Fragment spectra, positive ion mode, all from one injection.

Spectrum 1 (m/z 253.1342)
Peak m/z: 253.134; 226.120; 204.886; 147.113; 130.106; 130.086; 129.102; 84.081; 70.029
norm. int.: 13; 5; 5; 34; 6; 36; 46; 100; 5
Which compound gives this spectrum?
Low-mass fragments fit 130.086 C6H12NO2+, 84.081 C5H10N+. Possible markers: 84.081 (lysine or pipecolate immonium). No formula scored well. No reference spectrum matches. RT = 1.6 min

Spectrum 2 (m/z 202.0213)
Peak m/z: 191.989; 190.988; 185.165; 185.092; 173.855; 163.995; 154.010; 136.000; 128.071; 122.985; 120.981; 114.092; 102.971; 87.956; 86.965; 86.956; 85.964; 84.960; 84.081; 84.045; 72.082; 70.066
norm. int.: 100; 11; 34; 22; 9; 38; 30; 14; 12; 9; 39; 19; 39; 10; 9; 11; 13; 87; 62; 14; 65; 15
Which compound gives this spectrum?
No formula scored well. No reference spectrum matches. RT = 1.6 min

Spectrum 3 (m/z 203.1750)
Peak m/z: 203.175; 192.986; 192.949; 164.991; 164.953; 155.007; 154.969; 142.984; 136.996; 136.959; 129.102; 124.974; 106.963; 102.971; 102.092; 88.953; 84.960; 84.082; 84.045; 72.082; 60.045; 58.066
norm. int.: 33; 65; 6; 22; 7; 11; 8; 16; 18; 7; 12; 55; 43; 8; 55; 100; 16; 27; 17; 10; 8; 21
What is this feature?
Best ion formula, uncertain: C10H23N2O2+. This scan alone may not settle the call. Some main peaks are unassigned, so the spectrum may be mixed. RT = 1.6 min

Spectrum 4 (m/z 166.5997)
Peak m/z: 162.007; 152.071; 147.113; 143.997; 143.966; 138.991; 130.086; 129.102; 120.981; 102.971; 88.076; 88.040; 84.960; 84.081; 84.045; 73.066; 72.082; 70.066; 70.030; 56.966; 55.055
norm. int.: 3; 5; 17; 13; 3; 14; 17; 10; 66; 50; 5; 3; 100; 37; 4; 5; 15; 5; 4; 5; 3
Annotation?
No formula scored well. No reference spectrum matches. RT = 1.6 min

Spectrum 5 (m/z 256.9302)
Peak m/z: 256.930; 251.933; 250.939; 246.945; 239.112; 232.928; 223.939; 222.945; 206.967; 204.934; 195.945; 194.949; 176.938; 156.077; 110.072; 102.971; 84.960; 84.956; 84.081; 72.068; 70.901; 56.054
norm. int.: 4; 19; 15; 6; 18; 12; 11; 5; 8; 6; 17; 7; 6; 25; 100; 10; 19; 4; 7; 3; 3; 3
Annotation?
Likely inorganic or metal-containing ion. RT = 1.6 min

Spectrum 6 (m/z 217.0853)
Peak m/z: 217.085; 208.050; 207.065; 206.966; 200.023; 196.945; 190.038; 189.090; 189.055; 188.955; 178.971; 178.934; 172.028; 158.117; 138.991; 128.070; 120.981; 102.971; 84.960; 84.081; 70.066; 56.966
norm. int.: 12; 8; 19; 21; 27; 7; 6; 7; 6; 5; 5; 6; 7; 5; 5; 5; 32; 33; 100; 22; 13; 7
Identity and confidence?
Low-mass fragments fit 84.081 C5H10N+, 70.066 C4H8N+. Possible markers: 84.081 (lysine or pipecolate immonium). No formula scored well. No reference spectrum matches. RT = 1.7 min

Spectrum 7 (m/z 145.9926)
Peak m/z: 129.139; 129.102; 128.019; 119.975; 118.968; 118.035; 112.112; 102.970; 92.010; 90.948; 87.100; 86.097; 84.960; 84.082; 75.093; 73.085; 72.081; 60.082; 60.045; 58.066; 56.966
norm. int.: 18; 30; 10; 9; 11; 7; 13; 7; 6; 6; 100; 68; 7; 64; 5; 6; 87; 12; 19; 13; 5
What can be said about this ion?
No formula scored well. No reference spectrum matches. RT = 1.7 min

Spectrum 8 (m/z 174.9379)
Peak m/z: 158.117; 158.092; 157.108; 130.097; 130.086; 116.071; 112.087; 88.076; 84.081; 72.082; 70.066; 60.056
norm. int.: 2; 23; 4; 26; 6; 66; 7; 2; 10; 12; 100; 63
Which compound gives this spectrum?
No formula scored well. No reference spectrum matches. RT = 1.7 min

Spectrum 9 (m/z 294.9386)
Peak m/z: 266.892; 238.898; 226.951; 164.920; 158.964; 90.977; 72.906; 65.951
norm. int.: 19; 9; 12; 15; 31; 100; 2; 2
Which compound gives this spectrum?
Likely inorganic or metal-containing ion. RT = 1.7 min

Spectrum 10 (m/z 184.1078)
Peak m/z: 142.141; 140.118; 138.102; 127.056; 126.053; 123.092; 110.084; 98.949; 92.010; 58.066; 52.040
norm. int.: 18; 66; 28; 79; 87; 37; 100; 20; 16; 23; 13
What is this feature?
Mass differences fit CO2 to 140.118, CH2O2 to 138.102. Low-mass fragments fit 140.118 C7H14N3+, 123.092 C7H11N2+. No formula scored well. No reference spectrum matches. RT = 1.7 min

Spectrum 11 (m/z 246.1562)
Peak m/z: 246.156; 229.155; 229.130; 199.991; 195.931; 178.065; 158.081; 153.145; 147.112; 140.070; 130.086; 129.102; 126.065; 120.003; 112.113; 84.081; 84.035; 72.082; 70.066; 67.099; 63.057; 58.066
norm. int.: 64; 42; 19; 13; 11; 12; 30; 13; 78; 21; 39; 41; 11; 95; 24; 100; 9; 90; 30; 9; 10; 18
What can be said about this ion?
Mass differences fit NH3 to 229.130. Low-mass fragments fit 129.102 C6H13N2O+. No formula scored well. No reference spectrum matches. RT = 1.7 min

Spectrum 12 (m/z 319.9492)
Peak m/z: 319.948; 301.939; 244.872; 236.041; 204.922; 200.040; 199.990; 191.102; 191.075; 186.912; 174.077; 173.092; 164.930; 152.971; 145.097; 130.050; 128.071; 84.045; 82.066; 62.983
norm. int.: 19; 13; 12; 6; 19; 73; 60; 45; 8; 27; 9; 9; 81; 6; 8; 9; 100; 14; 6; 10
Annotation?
Low-mass fragments fit 84.045 C4H6NO+, 82.066 C5H8N+. No formula scored well. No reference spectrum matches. RT = 1.7 min

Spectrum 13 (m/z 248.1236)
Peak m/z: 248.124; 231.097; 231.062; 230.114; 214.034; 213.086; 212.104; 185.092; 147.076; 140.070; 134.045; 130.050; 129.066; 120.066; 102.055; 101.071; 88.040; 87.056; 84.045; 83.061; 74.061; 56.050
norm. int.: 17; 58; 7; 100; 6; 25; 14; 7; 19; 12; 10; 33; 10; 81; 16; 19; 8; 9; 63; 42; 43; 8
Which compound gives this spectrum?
Tentatively Glutaminyl-threonine, CC(O)C(NC(=O)C(N)CCC(N)=O)C(=O)O or a related isomer (C9H17N3O5, [M+H]+). RT = 1.8 min.
Fragment ions: 248.124: precursor; 230.114: C9H16N3O4+ loss of H2O; 212.104: C9H14N3O3+ loss of 2 H2O; 185.092: C8H13N2O3+ loss of CH5NO2; 147.076: C5H11N2O3+ loss of C4H7NO2; 140.070: C7H10NO2+ loss of C2H8N2O3; 134.045: C4H8NO4+ loss of C5H10N2O; 130.050: C5H8NO3+ loss of C4H10N2O2; 129.066: C5H9N2O2+ loss of C4H9NO3; 120.066: C4H10NO3+ loss of C5H8N2O2; 102.055: C4H8NO2+ loss of C5H10N2O3; 101.071: C4H9N2O+ loss of C5H9NO4; 88.040: C3H6NO2+ loss of C6H12N2O3; 87.056: C3H7N2O+ loss of C6H11NO4; 84.045: C4H6NO+ loss of C5H12N2O4; 83.061: C4H7N2+ loss of C5H11NO5; 74.061: C3H8NO+ loss of C6H10N2O4; 56.050: C3H6N+ loss of C6H12N2O5
Candidates for C9H17N3O5 [M+H]+, with the chance of each: Glutaminyl-threonine, CC(O)C(NC(=O)C(N)CCC(N)=O)C(=O)O 58%; none of these 42%

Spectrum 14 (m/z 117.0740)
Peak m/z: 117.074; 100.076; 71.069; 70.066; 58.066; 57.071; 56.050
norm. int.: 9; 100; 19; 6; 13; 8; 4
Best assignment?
Mass differences fit CH2O2 to 71.069. No formula scored well. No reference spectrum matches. RT = 1.8 min

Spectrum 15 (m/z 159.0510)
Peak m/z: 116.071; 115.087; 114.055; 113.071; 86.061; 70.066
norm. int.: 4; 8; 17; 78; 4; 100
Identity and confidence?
C4H7N4O3+; most likely C4H6N4O3 as [M+H]+. No structure assigned. Some main peaks are unassigned, so the spectrum may be mixed. RT = 1.9 min

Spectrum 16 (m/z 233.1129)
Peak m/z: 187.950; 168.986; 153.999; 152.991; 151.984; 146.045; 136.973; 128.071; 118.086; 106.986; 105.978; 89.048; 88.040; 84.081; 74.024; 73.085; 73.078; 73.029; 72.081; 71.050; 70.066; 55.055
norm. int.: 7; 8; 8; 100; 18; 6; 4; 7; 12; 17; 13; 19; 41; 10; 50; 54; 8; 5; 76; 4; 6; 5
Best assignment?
Best ion formula, uncertain: C9H17N2O5+. Likely class: Carboxylic acids and derivatives. RT = 2.0 min.
Fragment ions: 146.045: C5H8NO4+ loss of C4H9NO; 128.071: C6H10NO2+ loss of C3H7NO3; 118.086: C5H12NO2+ loss of C4H5NO3; 105.978: CNO5+ loss of C8H17N; 88.040: C3H6NO2+ loss of C6H11NO3; 84.081: C5H10N+ loss of C4H7NO5; 74.024: C2H4NO2+ loss of C7H13NO3; 73.029: C3H5O2+ loss of C6H12N2O3; 72.081: C4H10N+ loss of C5H7NO5; 71.050: C4H7O+ loss of C5H10N2O4; 70.066: C4H8N+ loss of C5H9NO5; 55.055: C4H7+ loss of C5H10N2O5

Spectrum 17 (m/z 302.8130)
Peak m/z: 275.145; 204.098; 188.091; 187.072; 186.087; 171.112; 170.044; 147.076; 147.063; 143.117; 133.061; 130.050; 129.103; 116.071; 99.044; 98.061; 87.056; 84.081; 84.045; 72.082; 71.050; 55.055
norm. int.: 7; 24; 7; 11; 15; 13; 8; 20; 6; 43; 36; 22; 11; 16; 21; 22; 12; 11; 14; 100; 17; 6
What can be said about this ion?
Low-mass fragments fit 99.044 C5H7O2+, 98.061 C5H8NO+, 87.056 C3H7N2O+, 84.081 C5H10N+. No formula scored well. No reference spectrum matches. RT = 2.1 min

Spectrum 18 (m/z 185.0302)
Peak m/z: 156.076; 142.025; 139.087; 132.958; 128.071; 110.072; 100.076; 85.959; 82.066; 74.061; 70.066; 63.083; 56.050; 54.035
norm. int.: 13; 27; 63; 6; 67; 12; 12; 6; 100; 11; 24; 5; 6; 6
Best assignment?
Mass differences fit HNCO to 142.025. No formula scored well. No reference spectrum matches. RT = 2.1 min

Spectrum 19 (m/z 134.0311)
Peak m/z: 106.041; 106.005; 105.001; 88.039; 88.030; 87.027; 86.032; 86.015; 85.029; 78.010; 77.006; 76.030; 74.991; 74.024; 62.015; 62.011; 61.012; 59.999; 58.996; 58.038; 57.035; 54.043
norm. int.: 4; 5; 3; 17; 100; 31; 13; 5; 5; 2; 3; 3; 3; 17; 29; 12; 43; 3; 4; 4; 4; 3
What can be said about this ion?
Low-mass fragments fit 88.039 C3H6NO2+. No formula scored well. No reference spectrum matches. RT = 2.2 min

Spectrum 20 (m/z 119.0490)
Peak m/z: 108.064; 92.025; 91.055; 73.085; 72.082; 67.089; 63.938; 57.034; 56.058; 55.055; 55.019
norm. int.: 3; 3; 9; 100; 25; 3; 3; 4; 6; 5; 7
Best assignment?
Ion formula C8H7O+; adduct and structure open. This scan alone may not settle the call. Some main peaks are unassigned, so the spectrum may be mixed. RT = 2.2 min

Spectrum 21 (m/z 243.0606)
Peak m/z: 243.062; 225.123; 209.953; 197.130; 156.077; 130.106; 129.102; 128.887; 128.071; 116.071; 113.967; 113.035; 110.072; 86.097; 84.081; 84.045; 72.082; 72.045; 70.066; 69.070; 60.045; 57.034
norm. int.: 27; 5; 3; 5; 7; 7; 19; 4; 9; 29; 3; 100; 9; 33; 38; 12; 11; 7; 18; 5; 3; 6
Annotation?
Ion formula C9H11N2O6+; adduct and structure open. This scan alone may not settle the call. RT = 2.3 min

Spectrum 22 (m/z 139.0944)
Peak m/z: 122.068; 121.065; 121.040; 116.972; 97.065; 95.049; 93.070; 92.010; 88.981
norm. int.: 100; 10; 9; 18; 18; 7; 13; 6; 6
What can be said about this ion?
Ion formula C8H12NO+; adduct and structure open. The selected precursor is its M+1 isotope peak. RT = 2.9 min

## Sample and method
Instrument: Q Exactive
Study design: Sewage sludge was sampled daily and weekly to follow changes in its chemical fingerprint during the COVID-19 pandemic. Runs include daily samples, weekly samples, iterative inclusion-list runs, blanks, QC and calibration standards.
Material: sewage sludge
Method: iterative inclusion list acquisition
Project: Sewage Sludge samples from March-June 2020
